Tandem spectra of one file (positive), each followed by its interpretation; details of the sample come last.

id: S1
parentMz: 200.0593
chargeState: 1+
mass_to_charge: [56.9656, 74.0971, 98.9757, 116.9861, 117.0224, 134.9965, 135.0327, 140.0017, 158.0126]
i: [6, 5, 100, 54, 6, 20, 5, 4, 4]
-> Probably not a sample metabolite as such: calcium adduct ion, CaC7H14NO3+. Retention 1.5 min.

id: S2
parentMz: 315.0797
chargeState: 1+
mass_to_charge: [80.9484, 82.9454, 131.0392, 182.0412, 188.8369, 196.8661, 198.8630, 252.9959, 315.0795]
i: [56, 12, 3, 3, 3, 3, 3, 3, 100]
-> Tentative composition C10H16N2NaO8+. Retention 1.6 min.

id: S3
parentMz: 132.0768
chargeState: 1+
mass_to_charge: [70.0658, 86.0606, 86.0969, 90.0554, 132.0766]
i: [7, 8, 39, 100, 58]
assignment: [null, null, null, "C3H8NO2+ (CH2N2 lost)", "C4H10N3O2+ (precursor)"]
-> [M+H]+ of C4H9N3O2, probably Creatine, CN(CC(=O)O)C(=N)N. Retention 1.6 min.
Candidates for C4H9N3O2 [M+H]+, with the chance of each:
  Creatine, CN(CC(=O)O)C(=N)N, p=0.89
  something else, p=0.11

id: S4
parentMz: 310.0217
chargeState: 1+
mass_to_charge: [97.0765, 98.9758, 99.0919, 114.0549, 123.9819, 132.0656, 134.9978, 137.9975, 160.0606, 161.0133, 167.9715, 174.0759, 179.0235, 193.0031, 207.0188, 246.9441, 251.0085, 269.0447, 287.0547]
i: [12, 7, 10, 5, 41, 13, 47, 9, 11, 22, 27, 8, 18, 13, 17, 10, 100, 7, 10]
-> Probably not a sample metabolite as such: iron adduct ion, FeC8H16NO8+. Retention 1.5 min.

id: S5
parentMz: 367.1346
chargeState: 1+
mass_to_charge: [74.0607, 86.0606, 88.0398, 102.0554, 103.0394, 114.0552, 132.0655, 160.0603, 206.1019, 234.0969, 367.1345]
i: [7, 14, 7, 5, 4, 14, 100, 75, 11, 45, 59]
assignment: ["C3H8NO+", "C4H8NO+", "C3H6NO2+", "C4H8NO2+", "C4H7O3+", "C5H8NO2+", "C5H10NO3+", "C6H10NO4+", "C8H16NO5+", null, "C13H23N2O10+ (precursor)"]
-> Tentatively O=C(O)CN(CCN(CC(=O)O)CC(=O)OCC(O)CO)CC(=O)O (C13H22N2O10, [M+H]+). Retention 1.5 min.
Candidates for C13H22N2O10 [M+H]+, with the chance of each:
  O=C(O)CN(CCN(CC(=O)O)CC(=O)OCC(O)CO)CC(=O)O, p=0.54
  O=C(O)CN(CCOCOCCN(CC(=O)O)CC(=O)O)CC(=O)O (in silico), p=0.05
  something else, p=0.41

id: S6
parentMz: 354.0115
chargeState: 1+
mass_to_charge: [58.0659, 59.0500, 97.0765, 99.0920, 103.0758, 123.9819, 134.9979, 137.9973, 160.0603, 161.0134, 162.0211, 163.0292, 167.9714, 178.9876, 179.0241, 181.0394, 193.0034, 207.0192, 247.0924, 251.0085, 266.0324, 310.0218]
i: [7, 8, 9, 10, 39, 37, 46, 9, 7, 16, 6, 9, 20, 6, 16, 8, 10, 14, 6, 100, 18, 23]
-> Probably not a sample metabolite as such: iron adduct ion, FeC9H16NO10+. Retention 1.5 min.

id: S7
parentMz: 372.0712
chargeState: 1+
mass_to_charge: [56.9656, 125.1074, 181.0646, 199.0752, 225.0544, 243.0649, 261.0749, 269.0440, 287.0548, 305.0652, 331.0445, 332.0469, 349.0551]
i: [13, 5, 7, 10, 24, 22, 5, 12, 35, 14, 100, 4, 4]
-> Probably not a sample metabolite as such: calcium adduct ion, CaC12H18N3O8+. Retention 1.6 min.

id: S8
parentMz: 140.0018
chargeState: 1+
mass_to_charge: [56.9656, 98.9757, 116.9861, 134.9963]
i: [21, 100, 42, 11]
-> Likely inorganic or metal-containing ion. Retention 1.5 min.

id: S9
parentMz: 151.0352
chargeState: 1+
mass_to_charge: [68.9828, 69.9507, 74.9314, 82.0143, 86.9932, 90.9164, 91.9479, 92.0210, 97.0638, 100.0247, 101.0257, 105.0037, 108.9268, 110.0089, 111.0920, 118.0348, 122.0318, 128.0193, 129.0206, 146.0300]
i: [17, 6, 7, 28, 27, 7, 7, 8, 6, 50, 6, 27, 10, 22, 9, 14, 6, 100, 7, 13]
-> Probably not a sample metabolite as such: magnesium adduct ion, MgC5H7N2O2+. Retention 1.5 min.

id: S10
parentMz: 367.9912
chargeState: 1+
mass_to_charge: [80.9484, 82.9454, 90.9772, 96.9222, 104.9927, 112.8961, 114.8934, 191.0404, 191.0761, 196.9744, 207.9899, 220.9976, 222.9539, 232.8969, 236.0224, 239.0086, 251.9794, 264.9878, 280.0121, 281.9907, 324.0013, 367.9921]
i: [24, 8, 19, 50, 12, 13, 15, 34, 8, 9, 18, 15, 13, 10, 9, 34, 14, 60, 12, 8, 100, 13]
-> Probably not a sample metabolite as such: iron adduct ion, FeC9H14NO11+. This scan alone may not settle the call. Retention 1.6 min.

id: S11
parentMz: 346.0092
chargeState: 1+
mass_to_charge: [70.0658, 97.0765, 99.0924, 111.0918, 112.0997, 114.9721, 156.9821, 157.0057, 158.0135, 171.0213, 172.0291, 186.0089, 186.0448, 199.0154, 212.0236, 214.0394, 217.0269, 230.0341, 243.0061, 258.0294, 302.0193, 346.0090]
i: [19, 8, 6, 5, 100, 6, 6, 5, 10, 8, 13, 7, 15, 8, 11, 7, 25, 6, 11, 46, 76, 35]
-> Mass differences fit CO2 to 302.0193. Small ions: 111.0918 C6H11N2+, 99.0924 C5H11N2+, 97.0765 C5H9N2+, 70.0658 C4H8N+. Possible markers: 70.0658 (proline immonium). Retention 1.5 min.

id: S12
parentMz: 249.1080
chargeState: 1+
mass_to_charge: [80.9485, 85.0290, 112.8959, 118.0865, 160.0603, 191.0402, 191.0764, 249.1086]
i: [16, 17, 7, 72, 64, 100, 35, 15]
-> Small ions: 118.0865 C5H12NO2+, 85.0290 C4H5O2+. Retention 1.6 min.

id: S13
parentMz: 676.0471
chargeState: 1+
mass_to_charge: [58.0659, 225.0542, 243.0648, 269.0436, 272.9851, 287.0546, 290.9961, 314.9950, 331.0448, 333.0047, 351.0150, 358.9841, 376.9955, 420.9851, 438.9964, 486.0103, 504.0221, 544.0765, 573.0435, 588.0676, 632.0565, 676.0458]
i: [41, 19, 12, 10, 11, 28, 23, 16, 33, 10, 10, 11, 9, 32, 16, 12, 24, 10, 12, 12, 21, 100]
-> Unknown. Retention 1.5 min.

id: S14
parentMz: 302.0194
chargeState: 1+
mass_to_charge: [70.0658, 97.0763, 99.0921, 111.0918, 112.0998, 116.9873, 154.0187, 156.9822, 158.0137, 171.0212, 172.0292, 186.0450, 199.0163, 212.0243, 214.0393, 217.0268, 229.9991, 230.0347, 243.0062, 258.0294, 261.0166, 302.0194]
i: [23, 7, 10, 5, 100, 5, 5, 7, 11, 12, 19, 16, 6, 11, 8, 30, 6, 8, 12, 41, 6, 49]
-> Probably not a sample metabolite as such: iron adduct ion, FeC9H14N2O6+. Retention 1.5 min.

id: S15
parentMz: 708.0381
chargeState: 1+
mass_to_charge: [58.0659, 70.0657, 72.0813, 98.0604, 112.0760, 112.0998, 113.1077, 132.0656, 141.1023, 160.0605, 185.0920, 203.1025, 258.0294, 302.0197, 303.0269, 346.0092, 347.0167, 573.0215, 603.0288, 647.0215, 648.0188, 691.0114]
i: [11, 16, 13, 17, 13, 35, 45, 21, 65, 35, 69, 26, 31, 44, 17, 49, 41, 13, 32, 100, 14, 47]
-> Mass differences fit C2H4O2 to 648.0188. Small ions: 141.1023 C7H13N2O+, 132.0656 C5H10NO3+, 113.1077 C6H13N2+, 112.0760 C6H10NO+, 98.0604 C5H8NO+, 72.0813 C4H10N+, 70.0657 C4H8N+. Possible markers: 70.0657 (proline immonium). Retention 1.5 min.

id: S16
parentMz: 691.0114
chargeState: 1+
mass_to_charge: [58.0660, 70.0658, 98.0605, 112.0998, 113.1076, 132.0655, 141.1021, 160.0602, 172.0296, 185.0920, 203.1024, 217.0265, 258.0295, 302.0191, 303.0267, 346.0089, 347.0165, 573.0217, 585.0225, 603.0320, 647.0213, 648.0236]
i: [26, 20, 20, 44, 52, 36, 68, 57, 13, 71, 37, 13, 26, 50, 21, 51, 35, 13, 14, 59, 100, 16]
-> Possibly a dimer of the ion at 346.0089. Small ions: 132.0655 C5H10NO3+, 113.1076 C6H13N2+, 98.0605 C5H8NO+, 70.0658 C4H8N+. Possible markers: 70.0658 (proline immonium). Retention 1.5 min.

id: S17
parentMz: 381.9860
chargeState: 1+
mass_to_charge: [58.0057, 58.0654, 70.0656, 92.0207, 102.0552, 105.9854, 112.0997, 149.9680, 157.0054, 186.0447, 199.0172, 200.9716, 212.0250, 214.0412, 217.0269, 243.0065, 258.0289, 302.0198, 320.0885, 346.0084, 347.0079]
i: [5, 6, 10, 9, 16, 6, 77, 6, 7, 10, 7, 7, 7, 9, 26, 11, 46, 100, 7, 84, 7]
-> Probably not a sample metabolite as such: iron adduct ion, FeC13H12NO9+. Retention 1.6 min.

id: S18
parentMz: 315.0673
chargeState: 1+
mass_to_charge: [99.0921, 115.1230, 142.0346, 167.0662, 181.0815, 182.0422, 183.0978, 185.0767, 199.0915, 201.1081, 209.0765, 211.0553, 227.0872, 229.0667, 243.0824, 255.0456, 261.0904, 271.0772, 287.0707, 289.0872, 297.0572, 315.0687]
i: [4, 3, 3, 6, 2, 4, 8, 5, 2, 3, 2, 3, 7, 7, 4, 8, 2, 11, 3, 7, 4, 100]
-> Mass differences fit H2O to 297.0572, CO2 to 271.0772, C3H2O3 to 229.0667. Small ions: 99.0921 C5H11N2+. Retention 1.5 min.

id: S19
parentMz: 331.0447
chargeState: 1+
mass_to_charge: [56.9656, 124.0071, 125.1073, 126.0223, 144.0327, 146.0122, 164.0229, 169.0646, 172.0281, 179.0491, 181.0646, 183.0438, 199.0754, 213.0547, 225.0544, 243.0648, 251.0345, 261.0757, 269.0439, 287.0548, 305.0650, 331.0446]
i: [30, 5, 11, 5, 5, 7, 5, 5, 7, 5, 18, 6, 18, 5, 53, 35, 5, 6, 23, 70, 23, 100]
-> Mass differences fit CO2 to 287.0548. Small ions: 125.1073 C7H13N2+. Retention 1.5 min.

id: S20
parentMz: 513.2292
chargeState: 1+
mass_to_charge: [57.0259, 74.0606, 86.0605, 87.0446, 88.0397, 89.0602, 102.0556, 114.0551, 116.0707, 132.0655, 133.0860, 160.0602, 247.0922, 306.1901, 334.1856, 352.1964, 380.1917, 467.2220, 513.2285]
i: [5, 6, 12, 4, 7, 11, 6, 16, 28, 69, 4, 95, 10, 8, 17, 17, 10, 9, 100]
assignment: [null, "C3H8NO+", "C4H8NO+", "C4H7O2+", "C3H6NO2+", "C4H9O2+", "C4H8NO2+", "C5H8NO2+", "C5H10NO2+", "C5H10NO3+", "C6H13O3+", "C6H10NO4+", null, null, null, null, "C16H30NO9+", null, "C20H37N2O13+ (precursor)"]
-> Tentative composition C20H37N2O13+. Likely class: Carboxylic acids and derivatives. Retention 1.5 min.

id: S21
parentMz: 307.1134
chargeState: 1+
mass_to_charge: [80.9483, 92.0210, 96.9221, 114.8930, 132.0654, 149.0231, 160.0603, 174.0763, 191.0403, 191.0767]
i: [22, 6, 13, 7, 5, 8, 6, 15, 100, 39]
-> Ion formula C11H19N2O8+; adduct and structure open. This scan alone may not settle the call. Some main peaks are unassigned, so the spectrum may be mixed. Retention 1.6 min.

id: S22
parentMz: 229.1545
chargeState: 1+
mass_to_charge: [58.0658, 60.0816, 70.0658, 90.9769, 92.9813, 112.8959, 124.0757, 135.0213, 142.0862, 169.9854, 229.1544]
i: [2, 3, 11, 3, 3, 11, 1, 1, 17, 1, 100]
assignment: ["C3H8N+", "C3H10N+", "C4H8N+", null, null, null, "C7H10NO+", null, "C7H12NO2+ (C4H9NO lost)", null, "C11H21N2O3+ (precursor)"]
-> Tentatively Tmap, CC(C(=O)N1CCCC1C(=O)[O-])[N+](C)(C)C (C11H21N2O3, [M]+). Retention 1.6 min.
Candidates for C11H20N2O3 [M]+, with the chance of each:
  Tmap, CC(C(=O)N1CCCC1C(=O)[O-])[N+](C)(C)C, p=0.66
  something else, p=0.34

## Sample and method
Acquired on: Q-Exactive MS
Study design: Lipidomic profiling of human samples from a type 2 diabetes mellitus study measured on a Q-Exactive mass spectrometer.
Run type: pooled QC
Study: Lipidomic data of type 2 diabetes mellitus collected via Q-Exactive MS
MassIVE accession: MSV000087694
